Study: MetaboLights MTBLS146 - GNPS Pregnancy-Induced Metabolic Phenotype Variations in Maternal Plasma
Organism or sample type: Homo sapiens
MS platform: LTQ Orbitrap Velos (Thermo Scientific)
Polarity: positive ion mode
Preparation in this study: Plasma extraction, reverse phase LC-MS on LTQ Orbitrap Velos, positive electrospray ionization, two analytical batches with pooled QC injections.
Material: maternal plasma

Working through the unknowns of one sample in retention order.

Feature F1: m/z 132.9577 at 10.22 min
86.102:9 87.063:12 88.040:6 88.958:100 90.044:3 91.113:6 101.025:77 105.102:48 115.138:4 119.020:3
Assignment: Reads as inorganic or metal-containing ion. This scan alone may not settle the call.

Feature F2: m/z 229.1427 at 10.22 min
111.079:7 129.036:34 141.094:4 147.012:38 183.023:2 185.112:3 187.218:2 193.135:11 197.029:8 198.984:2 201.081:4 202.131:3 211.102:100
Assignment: Tentative composition C12H21O4+. This scan alone may not settle the call. Some main peaks are unassigned, so the spectrum may be mixed.

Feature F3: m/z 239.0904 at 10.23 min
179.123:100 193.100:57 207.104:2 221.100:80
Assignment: Tentative composition C12H15O5+. This scan alone may not settle the call. Some main peaks are unassigned, so the spectrum may be mixed.

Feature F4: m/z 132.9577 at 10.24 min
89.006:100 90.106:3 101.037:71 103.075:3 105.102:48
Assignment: Reads as inorganic or metal-containing ion. This scan alone may not settle the call.

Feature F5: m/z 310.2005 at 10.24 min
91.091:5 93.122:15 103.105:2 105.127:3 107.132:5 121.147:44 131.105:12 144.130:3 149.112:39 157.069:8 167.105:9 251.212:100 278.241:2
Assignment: Tentative composition C15H29NNaO4+. Another ion of the same compound would help confirm this. Some main peaks are unassigned, so the spectrum may be mixed.

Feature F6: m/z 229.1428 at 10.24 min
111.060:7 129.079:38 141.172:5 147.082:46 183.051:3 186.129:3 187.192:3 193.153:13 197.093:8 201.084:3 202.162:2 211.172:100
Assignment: Tentative composition C12H21O4+. This scan alone may not settle the call. Some main peaks are unassigned, so the spectrum may be mixed.

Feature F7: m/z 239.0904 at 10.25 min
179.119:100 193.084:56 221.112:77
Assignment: Mass differences fit CH2O2 to 193.084. Tentative composition C12H15O5+. This scan alone may not settle the call. Some main peaks are unassigned, so the spectrum may be mixed.

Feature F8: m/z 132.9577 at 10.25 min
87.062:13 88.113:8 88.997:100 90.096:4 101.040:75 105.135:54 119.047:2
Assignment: Reads as inorganic or metal-containing ion. This scan alone may not settle the call.

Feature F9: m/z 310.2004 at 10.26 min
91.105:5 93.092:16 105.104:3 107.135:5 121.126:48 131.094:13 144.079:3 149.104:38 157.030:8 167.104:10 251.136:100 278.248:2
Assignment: Tentative composition C15H29NNaO4+. Another ion of the same compound would help confirm this. Some main peaks are unassigned, so the spectrum may be mixed.

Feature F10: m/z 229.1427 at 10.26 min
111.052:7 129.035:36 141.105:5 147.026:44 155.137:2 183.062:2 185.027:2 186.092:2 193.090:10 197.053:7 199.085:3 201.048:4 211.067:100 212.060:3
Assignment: Tentative composition C12H21O4+. This scan alone may not settle the call. Some main peaks are unassigned, so the spectrum may be mixed.

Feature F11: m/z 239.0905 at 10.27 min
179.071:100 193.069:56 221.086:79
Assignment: Mass differences fit C2H4O2 to 179.071. Tentative composition C12H15O5+. This scan alone may not settle the call. Some main peaks are unassigned, so the spectrum may be mixed.

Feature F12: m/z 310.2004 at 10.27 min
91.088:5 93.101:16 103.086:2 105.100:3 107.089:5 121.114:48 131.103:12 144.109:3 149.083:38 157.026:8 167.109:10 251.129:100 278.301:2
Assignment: Mass differences fit C3H9N to 251.129. Tentative composition C15H29NNaO4+. Another ion of the same compound would help confirm this. Some main peaks are unassigned, so the spectrum may be mixed.

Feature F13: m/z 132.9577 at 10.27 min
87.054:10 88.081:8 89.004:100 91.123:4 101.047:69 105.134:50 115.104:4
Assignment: Reads as inorganic or metal-containing ion. This scan alone may not settle the call.

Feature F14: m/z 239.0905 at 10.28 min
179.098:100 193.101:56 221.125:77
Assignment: Tentative composition C12H15O5+. This scan alone may not settle the call. Some main peaks are unassigned, so the spectrum may be mixed.

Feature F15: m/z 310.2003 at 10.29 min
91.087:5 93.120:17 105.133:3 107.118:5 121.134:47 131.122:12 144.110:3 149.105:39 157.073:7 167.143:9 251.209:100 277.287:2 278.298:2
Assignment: Tentative composition C15H29NNaO4+. Another ion of the same compound would help confirm this.
